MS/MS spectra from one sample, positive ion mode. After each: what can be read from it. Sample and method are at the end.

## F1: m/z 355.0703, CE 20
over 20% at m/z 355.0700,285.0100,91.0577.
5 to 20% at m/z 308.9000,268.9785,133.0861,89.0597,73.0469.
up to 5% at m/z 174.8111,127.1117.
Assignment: Fragments with one fitting formula: 133.0861 C6H13O3+, 127.1117 C8H15O+, 89.0597 C4H9O2+. No formula scored well. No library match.

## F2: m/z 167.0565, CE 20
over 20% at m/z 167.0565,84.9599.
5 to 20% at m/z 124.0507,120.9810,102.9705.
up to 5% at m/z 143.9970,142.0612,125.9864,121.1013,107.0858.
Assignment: Tentative composition C6H7N4O2+.

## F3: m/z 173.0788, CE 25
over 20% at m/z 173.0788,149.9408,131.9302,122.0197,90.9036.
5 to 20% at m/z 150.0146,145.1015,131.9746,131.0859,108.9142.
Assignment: Tentative composition C6H14NaO4+. This spectrum alone may not be enough to confirm it. Some main peaks are unassigned, so the spectrum may be mixed.

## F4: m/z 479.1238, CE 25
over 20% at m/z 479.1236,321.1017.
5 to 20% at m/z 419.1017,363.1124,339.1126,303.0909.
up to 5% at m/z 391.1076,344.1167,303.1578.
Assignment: Losses from the precursor: C6H8O6 to 303.0909. Formula candidates: C20H23N4O8S+, score 0.42. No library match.

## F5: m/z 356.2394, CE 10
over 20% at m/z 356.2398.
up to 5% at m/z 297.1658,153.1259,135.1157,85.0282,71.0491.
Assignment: Losses from the precursor: C3H9N to 297.1658. Fragments with one fitting formula: 85.0282 C4H5O2+, 71.0491 C4H7O+. No formula scored well. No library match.

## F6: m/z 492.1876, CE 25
over 20% at m/z 299.1285 [C18H19O4+],281.1179 [C18H17O3+].
5 to 20% at m/z 263.1074 [C18H15O2+],178.2246,133.0653 [C9H9O+].
up to 5% at m/z 335.0786,267.7104,253.1229,181.9601,107.0496.
Assignment: [M+NH4]+ of C24H26O10; a weak lead is Enterolactone 3''-glucuronide, O=C1OCC(Cc2cccc(OC3OC(C(=O)O)C(O)C(O)C3O)c2)C1Cc1cccc(O)c1 or something close to it.
Chance of each structure for C24H26O10 [M+NH4]+: Enterolactone 3''-glucuronide, O=C1OCC(Cc2cccc(OC3OC(C(=O)O)C(O)C(O)C3O)c2)C1Cc1cccc(O)c1 (25%); Enterolactone 3'-glucuronide, O=C1OCC(Cc2cccc(O)c2)C1Cc1cccc(OC2OC(C(=O)O)C(O)C(O)C2O)c1 (24%); something else (51%)

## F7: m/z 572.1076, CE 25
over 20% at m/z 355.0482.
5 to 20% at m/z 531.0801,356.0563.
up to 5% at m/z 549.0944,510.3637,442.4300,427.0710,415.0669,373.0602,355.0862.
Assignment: Formula candidates: C23H26NO14S+, score 0.14. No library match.

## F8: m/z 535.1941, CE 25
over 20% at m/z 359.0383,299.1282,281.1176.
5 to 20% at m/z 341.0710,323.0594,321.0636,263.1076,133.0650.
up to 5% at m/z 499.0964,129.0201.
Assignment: No formula scored well. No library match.

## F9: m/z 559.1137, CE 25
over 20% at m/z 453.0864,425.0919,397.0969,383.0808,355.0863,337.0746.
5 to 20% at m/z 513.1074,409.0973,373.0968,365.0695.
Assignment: Losses from the precursor: CH2O2 to 513.1074, C6H8O6 to 383.0808. No formula scored well. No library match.

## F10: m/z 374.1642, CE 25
over 20% at m/z 374.1638 [C17H28NO6S+ precursor],235.1337 [C14H19O3+],207.1384 [C13H19O2+],122.0273 [C3H8NO2S+].
5 to 20% at m/z 356.1541 [C17H26NO5S+ (H2O lost)],328.1591 [C16H26NO4S+ (CH2O2 lost)],310.1478 [C16H24NO3S+ (CH2O2 + H2O lost)],292.1371 [C16H22NO2S+ (CH6O4 lost)],274.1107 [C12H20NO4S+],270.1706 [C14H24NO4+].
Assignment: Tentative composition C17H28NO6S+.

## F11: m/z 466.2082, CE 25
over 20% at m/z 290.1757 [C17H24NO3+].
up to 5% at m/z 207.8053,164.7949.
Assignment: Tentative composition C23H32NO9+.

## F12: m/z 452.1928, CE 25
over 20% at m/z 276.1600 [C16H22NO3+].
Assignment: Tentative composition C22H30NO9+.

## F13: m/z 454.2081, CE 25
over 20% at m/z 278.1756 [C16H24NO3+].
5 to 20% at m/z 86.0968 [C5H12N+].
Assignment: Tentative composition C22H32NO9+.

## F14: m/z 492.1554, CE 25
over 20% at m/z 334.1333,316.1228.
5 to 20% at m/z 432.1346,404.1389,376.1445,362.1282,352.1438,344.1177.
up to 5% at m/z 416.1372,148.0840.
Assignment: Losses from the precursor: C6H8O6 to 316.1228. Formula candidates: C20H32NO9P2+, score 0.69. Under C20H32NO9P2+: main product ions: 432.1346 C18H28NO7P2+, 404.1389 C17H28NO6P2+, 376.1445 C16H28NO5P2+, 362.1282 C15H26NO5P2+, 352.1438 C14H28NO5P2+, 344.1177 C15H24NO4P2+, 334.1333 C14H26NO4P2+, 316.1228 C14H24NO3P2+. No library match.

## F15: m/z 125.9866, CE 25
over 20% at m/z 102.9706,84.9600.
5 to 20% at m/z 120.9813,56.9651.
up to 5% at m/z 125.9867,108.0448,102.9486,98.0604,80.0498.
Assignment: Probably not a sample metabolite as such: calcium adduct ion, CaC3H4NO2+.

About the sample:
Study organism: Homo sapiens
Study: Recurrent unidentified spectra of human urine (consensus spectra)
